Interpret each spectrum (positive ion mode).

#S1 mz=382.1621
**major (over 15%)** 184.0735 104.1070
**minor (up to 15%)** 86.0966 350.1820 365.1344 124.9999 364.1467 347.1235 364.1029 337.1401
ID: Low-mass fragments fit 104.1070 C5H14NO+, 86.0966 C5H12N+. Often a marker: 104.1070 (choline); isomers are possible. Tentative formulas, best first: C15H29NO8P+ 0.43; C17H24N3O7+ 0.19. It comes off at 2.0 min.

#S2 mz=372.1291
**major (over 15%)** 337.0946 355.1035 [C16H19O9+ (NH3 lost)] 291.0870 [C15H15O6+ (CH7NO3 lost)] 319.0820 [C16H15O7+ (2 H2O + NH3 lost)] 319.1185 309.0965 [C15H17O7+ (CH5NO2 lost)] 337.1353 336.1096 354.1142 273.0787 372.1288 [C16H22NO9+ (precursor)] 201.0910 [C13H13O2+] 273.1103 327.1555 291.1230 245.0808 [C14H13O4+] 217.0862 [C13H13O3+] 229.0862 [C14H13O3+] 308.1141 [C15H18NO6+ (CH2O2 + H2O lost)] 355.1439 294.0988 301.1065
ID: The ion is C16H22NO9+. It comes off at 2.1 min.

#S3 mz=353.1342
**major (over 15%)** 353.1342 [C16H21N2O7+ (precursor)] 335.1238 [C16H19N2O6+ (H2O lost)] 321.1092 [C15H17N2O6+ (CH4O lost)] 336.1109 138.0550 [C7H8NO2+] 307.1285 [C15H19N2O5+ (CH2O2 lost)] 317.1127 [C16H17N2O5+ (2 H2O lost)]
**minor (up to 15%)** 303.0975 [C15H15N2O5+ (CH6O2 lost)] 289.1165 [C12H19NO7+•] 275.1028 [C14H15N2O4+ (C2H6O3 lost)] 335.1621 291.1343 [C15H19N2O4+ (CH2O3 lost)] 336.1538 309.1429 259.1085 [C14H15N2O3+ (C2H6O4 lost)] 335.0854 318.0981 [C16H16NO6+ (H2O + NH3 lost)] 308.1164 293.1130 [C14H17N2O5+ (C2H4O2 lost)] 124.0762 [C7H10NO+] 246.1130 [C14H16NO3+] 218.0815 [C12H12NO3+]
ID: The ion is C16H21N2O7+. This scan alone may not settle the call. It comes off at 2.1 min.

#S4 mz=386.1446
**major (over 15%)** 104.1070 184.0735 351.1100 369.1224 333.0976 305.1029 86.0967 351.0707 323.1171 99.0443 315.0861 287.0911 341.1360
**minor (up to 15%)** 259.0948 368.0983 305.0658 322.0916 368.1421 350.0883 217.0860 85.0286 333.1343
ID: Low-mass fragments fit 104.1070 C5H14NO+, 99.0443 C5H7O2+, 86.0967 C5H12N+, 85.0286 C4H5O2+. Often a marker: 104.1070 (choline); isomers are possible. It comes off at 2.1 min.

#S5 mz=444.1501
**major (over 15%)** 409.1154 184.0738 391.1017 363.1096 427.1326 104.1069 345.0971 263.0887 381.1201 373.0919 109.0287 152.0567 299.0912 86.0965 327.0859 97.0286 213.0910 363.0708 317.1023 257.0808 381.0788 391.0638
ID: Low-mass fragments fit 109.0287 C6H5O2+, 104.1069 C5H14NO+, 97.0286 C5H5O2+, 86.0965 C5H12N+. Often a marker: 104.1069 (choline); isomers are possible. It comes off at 2.1 min.

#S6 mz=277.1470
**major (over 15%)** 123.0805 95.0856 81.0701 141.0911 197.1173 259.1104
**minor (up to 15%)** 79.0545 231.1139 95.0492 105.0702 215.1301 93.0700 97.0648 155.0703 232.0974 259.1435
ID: Tentative formulas, best first: C13H25O4S+ 0.63. The first would be C13H24O4S as [M+H]+. If C13H25O4S+: fragments: 197.1173 C11H17O3+, 141.0911 C8H13O2+, 123.0805 C8H11O+, 105.0702 C8H9+, 95.0856 C7H11+, 95.0492 C6H7O+, 81.0701 C6H9+, 79.0545 C6H7+. It comes off at 2.2 min.

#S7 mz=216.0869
**major (over 15%)** 198.0762 [C9H12NO4+ (H2O lost)] 170.0813 [C8H12NO3+ (CH2O2 lost)] 124.0758 [C7H10NO+ (C2H4O4 lost)]
**minor (up to 15%)** 154.1229 152.0702 [C8H10NO2+ (CH2O2 + H2O lost)] 142.0862 [C7H12NO2+ (C2H2O3 lost)] 111.0443 [C6H7O2+] 198.1117 184.0603 216.0852 [C9H14NO5+ (precursor)]
ID: Tentatively Succinyl-L-proline, O=C(O)CCC(=O)N1CCCC1C(=O)O (C9H13NO5, [M+H]+). It comes off at 2.2 min.
Chance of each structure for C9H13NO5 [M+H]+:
Succinyl-L-proline, O=C(O)CCC(=O)N1CCCC1C(=O)O: 55%
not listed: 45%

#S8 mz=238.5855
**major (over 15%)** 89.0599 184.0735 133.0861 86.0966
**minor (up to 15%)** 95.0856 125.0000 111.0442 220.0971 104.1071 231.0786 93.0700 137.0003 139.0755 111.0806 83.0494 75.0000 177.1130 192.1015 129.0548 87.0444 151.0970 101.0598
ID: Unassigned. It comes off at 2.2 min.

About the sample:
Source given for the study: Ocean Environmental Samples
MS platform: Q Exactive
Method: Q Exactive
Project: 220420 EcoHABMBARI0421 EnvMetabOrbi
